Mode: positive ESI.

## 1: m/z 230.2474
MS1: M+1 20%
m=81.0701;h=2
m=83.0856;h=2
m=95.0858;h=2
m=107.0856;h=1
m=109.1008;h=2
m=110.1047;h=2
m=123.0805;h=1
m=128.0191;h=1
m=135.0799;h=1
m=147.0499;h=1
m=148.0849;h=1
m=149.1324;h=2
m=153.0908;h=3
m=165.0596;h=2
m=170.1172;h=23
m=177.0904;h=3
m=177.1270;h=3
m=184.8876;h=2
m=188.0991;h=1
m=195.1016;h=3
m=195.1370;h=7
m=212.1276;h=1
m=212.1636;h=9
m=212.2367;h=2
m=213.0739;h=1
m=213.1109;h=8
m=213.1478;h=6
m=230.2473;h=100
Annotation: No formula scored well. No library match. Retention time: 3.5 min. Collision energy 25.

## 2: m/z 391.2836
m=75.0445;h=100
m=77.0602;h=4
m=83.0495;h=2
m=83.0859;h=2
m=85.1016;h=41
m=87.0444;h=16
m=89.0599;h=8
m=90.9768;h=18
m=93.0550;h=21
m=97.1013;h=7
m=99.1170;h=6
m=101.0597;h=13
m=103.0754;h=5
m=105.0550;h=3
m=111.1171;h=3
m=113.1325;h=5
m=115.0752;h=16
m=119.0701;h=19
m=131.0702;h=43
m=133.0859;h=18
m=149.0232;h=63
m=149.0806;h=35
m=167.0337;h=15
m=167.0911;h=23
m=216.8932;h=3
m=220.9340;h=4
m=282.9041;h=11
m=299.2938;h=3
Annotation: Ion formula probably C24H39O4+. Class: Benzene and substituted derivatives. The spectrum may be mixed. Retention time: 3.5 min. Collision energy 25.
Annotated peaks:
167.0337: C8H7O4+
149.0806: C6H13O4+
149.0232: C8H5O3+
131.0702: C6H11O3+
119.0701: C5H11O3+
115.0752: C6H11O2+
113.1325: C8H17+
103.0754: C5H11O2+
101.0597: C5H9O2+
99.1170: C7H15+
97.1013: C7H13+
93.0550: C3H9O3+
87.0444: C4H7O2+
85.1016: C6H13+
77.0602: C3H9O2+
75.0445: C3H7O2+

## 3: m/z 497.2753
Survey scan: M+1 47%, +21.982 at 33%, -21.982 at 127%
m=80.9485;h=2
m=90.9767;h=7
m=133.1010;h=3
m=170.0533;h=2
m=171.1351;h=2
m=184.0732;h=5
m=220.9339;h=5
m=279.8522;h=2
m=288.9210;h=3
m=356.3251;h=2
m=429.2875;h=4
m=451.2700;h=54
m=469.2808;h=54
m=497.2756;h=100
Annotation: Neutral losses: CO to 469.2808. By mass alone: 133.1010 C10H13+. No formula scored well. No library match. Retention time: 3.5 min. Collision energy 25.

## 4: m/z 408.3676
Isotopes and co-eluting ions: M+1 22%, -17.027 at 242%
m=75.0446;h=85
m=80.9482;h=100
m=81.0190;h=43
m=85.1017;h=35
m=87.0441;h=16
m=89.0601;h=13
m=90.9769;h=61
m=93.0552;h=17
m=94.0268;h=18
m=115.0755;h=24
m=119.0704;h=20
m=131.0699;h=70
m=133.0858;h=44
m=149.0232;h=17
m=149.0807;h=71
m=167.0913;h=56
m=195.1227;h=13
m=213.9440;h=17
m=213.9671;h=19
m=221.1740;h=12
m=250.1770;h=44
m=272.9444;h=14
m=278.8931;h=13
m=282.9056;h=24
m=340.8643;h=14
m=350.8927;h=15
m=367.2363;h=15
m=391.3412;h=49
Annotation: C22H50NO5+; most likely C22H46O5 as [M+NH4]+. No structure assigned. This scan alone may not settle the call. Retention time: 3.5 min. Collision energy 25.
Candidates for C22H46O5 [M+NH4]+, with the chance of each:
2-[2-[2-(2-tetradecoxyethoxy)ethoxy]ethoxy]ethanol, CCCCCCCCCCCCCCOCCOCCOCCOCCO 29%
none of these 71%
Annotated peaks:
391.3412: C22H47O5+
195.1227: C8H19O5+
167.0913: C6H15O5+
149.0807: C6H13O4+
131.0699: C6H11O3+
119.0704: C5H11O3+
115.0755: C6H11O2+
93.0552: C3H9O3+
87.0441: C4H7O2+
85.1017: C6H13+
81.0190: CH5O4+
75.0446: C3H7O2+

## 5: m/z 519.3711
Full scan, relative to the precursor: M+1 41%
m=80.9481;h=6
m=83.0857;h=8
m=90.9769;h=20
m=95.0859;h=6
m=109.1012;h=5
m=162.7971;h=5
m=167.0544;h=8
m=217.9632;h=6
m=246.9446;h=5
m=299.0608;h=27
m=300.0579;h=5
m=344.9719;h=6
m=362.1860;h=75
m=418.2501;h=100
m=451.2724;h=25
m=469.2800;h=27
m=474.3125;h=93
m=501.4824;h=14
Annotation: By mass alone: 109.1012 C8H13+, 95.0859 C7H11+, 83.0857 C6H11+. No formula scored well. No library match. Retention time: 3.6 min. Collision energy 25.

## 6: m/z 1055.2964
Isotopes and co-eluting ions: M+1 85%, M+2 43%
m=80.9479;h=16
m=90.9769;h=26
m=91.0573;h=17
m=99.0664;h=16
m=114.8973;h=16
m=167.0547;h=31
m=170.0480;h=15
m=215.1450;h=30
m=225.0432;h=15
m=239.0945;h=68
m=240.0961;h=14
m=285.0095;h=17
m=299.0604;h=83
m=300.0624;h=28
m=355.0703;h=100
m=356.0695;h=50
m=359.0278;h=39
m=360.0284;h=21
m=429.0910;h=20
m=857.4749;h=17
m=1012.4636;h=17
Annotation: Reads as siloxane background ion. Retention time: 3.7 min. Collision energy 25.

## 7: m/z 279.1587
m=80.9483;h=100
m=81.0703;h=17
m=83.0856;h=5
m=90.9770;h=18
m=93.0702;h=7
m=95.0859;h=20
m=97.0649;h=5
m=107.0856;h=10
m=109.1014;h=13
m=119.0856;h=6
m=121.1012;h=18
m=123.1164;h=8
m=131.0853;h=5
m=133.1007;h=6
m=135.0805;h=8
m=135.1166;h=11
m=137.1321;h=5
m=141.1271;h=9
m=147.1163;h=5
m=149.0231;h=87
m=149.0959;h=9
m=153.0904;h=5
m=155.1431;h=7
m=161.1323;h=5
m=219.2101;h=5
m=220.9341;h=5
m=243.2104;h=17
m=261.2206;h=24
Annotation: C16H23O4+; most likely C16H22O4 as [M+H]+. No structure assigned. Class: Benzene and substituted derivatives. The spectrum may be mixed. Retention time: 3.7 min. Collision energy 25.
Candidates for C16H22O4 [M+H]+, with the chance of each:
Dibutyl phthalate, CCCCOC(=O)c1ccccc1C(=O)OCCCC 28%
Octyl hydrogen phthalate, CCCCCCCCOC(=O)c1ccccc1C(=O)O 9%
Diisobutyl phthalate, CC(C)COC(=O)c1ccccc1C(=O)OCC(C)C 9%
MEHP, CCCCC(CC)COC(=O)c1ccccc1C(=O)O 5%
none of these 49%
Annotated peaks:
161.1323: C12H17+
155.1431: C10H19O+
153.0904: C9H13O2+
149.0959: C10H13O+
149.0231: C8H5O3+
147.1163: C11H15+
141.1271: C9H17O+
137.1321: C10H17+
135.1166: C10H15+
135.0805: C9H11O+
133.1007: C10H13+
131.0853: C10H11+
123.1164: C9H15+
121.1012: C9H13+
119.0856: C9H11+
109.1014: C8H13+
107.0856: C8H11+
97.0649: C6H9O+
95.0859: C7H11+
93.0702: C7H9+
83.0856: C6H11+
81.0703: C6H9+

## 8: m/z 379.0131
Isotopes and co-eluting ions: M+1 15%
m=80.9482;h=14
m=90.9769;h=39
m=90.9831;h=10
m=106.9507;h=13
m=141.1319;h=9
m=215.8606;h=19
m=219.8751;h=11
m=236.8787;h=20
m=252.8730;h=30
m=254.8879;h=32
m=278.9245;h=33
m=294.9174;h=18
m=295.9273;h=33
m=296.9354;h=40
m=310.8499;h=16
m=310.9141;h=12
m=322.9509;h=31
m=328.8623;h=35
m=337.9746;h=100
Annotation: Reads as inorganic or metal-containing ion. Retention time: 3.7 min. Collision energy 25.

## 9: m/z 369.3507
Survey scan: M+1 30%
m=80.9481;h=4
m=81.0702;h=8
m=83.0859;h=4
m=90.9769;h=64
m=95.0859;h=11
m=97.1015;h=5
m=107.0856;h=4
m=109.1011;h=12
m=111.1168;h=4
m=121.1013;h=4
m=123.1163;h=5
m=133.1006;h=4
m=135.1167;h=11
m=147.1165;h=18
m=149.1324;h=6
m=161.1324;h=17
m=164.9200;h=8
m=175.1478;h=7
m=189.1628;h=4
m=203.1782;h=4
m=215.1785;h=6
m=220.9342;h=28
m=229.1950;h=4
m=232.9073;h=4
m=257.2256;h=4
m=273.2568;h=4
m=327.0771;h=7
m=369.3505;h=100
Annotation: Ion formula probably C27H45+. Retention time: 3.8 min. Collision energy 25.

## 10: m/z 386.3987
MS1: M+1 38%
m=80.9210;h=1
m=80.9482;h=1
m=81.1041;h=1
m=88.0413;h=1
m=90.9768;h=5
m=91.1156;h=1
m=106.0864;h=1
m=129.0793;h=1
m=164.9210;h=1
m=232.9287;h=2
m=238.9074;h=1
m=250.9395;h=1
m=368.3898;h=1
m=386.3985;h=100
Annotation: Neutral losses: H2O to 368.3898. By mass alone: 106.0864 C4H12NO2+. No formula scored well. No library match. Retention time: 3.8 min. Collision energy 25.

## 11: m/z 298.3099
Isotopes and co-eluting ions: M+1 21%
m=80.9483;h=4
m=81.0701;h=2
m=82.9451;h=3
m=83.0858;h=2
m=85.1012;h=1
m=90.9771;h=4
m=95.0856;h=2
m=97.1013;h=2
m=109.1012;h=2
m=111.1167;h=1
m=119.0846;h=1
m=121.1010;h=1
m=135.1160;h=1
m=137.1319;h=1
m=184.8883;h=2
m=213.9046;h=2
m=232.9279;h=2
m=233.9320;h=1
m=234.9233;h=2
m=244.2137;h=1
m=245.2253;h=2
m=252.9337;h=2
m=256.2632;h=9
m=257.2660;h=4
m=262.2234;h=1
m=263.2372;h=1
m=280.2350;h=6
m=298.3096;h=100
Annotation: Ion formula probably C19H40NO+. Retention time: 3.8 min. Collision energy 25.

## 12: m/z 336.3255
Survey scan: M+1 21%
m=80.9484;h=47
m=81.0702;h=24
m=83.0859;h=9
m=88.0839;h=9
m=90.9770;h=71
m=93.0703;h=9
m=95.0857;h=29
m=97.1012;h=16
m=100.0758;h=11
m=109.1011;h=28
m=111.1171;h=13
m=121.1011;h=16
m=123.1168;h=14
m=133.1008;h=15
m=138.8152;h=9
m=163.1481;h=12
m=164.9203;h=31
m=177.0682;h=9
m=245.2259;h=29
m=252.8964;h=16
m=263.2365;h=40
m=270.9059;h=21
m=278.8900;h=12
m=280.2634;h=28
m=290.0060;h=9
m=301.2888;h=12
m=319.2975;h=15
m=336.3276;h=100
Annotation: Ion formula probably C22H42NO+. Retention time: 3.8 min. Collision energy 25.

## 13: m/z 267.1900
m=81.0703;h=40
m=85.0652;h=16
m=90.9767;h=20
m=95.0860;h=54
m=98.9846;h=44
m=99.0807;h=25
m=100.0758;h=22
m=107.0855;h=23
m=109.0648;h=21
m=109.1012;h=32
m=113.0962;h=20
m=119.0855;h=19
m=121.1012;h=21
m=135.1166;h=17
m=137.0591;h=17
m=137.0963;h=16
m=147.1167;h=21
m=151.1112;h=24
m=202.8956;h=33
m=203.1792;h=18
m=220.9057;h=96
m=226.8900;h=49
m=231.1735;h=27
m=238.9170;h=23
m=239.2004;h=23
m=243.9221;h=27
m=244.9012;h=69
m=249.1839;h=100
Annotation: By mass alone: 147.1167 C11H15+, 135.1166 C10H15+, 121.1012 C9H13+, 119.0855 C9H11+, 109.1012 C8H13+, 107.0855 C8H11+, 95.0860 C7H11+, 81.0703 C6H9+. No formula scored well. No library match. Retention time: 3.8 min. Collision energy 25.

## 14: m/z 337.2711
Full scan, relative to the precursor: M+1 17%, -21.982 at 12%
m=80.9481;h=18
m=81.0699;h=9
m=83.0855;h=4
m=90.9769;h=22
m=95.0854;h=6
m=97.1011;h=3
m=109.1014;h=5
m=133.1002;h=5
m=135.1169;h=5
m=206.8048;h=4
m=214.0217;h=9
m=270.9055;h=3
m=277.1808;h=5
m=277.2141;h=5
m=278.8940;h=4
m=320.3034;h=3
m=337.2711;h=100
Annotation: By mass alone: 135.1169 C10H15+, 109.1014 C8H13+, 97.1011 C7H13+, 95.0854 C7H11+, 83.0855 C6H11+, 81.0699 C6H9+. No formula scored well. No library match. Retention time: 3.8 min. Collision energy 25.

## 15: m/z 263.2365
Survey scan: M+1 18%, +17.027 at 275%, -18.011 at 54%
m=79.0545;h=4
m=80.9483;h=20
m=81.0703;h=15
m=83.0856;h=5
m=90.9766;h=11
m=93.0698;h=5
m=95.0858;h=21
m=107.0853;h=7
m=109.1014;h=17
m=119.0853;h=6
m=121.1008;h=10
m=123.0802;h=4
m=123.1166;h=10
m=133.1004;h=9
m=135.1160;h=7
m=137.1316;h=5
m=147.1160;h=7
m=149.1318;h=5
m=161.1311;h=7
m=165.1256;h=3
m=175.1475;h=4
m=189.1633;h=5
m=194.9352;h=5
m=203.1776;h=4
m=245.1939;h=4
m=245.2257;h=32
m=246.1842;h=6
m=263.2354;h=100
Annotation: Neutral losses: H2O to 245.2257. By mass alone: 123.1166 C9H15+, 123.0802 C8H11O+, 121.1008 C9H13+, 119.0853 C9H11+, 109.1014 C8H13+, 107.0853 C8H11+, 95.0858 C7H11+, 93.0698 C7H9+, 83.0856 C6H11+, 81.0703 C6H9+, 79.0545 C6H7+. No formula scored well. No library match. Retention time: 3.8 min. Collision energy 25.

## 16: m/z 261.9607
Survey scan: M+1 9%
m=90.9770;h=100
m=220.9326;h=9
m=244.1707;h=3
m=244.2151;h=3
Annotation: Reads as inorganic or metal-containing ion. Retention time: 3.9 min. Collision energy 25.

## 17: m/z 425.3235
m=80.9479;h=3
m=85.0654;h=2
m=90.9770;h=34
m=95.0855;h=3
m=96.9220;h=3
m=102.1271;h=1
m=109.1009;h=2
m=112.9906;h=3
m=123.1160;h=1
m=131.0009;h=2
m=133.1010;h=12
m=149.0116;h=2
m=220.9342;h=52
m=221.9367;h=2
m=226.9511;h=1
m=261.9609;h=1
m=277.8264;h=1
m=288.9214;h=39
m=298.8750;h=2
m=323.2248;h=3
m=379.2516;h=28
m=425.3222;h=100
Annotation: By mass alone: 133.1010 C10H13+, 95.0855 C7H11+. No formula scored well. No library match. The spectrum may be mixed. Retention time: 4.0 min. Collision energy 25.

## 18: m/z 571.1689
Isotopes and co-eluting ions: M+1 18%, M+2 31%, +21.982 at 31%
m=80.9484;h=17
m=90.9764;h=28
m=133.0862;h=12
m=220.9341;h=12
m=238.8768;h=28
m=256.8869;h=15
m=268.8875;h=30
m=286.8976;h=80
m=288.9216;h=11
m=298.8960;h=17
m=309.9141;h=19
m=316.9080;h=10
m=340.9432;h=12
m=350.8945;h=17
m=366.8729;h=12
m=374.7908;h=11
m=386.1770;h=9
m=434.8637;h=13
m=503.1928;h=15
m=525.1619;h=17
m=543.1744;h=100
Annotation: Neutral losses: CO to 543.1744. By mass alone: 133.0862 C6H13O3+. No formula scored well. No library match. Retention time: 4.0 min. Collision energy 25.

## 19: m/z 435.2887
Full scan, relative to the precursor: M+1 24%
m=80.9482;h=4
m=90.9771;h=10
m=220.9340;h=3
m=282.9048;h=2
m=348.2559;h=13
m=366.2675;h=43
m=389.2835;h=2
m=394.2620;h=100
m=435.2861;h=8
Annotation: Candidate ion formulas, none certain: C23H40N4O2P+ 0.27. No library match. Retention time: 4.3 min. Collision energy 25.

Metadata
Organism or sample type: Homo sapiens
MS platform: ABI Sciex 6600 TripleTOF
Genotype: circLARP2 knockout
Material: Cultured cells
Strain: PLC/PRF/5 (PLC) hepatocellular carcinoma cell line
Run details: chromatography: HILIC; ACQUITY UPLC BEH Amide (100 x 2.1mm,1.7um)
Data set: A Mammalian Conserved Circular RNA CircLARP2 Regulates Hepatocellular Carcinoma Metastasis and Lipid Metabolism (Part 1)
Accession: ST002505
